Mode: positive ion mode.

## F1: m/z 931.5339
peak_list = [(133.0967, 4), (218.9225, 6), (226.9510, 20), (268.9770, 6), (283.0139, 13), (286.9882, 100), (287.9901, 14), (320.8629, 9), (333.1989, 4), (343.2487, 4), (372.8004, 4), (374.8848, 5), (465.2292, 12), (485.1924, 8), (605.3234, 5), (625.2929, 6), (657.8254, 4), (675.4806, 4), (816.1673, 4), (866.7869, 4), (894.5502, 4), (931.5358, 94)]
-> A weak lead: PI 40:7, C49H81O13P, [M+Na]+. RT 450 s.

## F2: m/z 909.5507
peak_list = [(135.1166, 11, "C10H15+"), (140.0684, 7), (202.8940, 6), (216.9233, 6), (226.9484, 20), (227.9465, 9), (283.0176, 100), (286.9831, 13), (287.9977, 8), (381.1871, 6), (441.2679, 7), (623.9559, 7), (627.5283, 22), (628.5421, 12), (649.5189, 8), (650.5199, 13), (772.7941, 8), (778.6082, 6), (849.6278, 6), (868.3920, 6), (907.5392, 26), (909.5494, 74, "precursor")]
-> A weak lead: PI 38:4, C47H83O13P, [M+Na]+. RT 450 s.

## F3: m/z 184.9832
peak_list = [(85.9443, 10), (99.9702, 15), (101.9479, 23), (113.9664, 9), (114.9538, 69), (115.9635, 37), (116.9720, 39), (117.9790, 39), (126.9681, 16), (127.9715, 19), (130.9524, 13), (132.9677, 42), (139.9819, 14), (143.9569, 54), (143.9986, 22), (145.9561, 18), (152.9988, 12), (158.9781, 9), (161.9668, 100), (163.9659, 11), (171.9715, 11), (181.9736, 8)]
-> Reads as inorganic or metal-containing ion. RT 452 s.

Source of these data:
Organism: Homo sapiens
Mass spectrometer: maXis
Data set: DrugMetabolism
Tags: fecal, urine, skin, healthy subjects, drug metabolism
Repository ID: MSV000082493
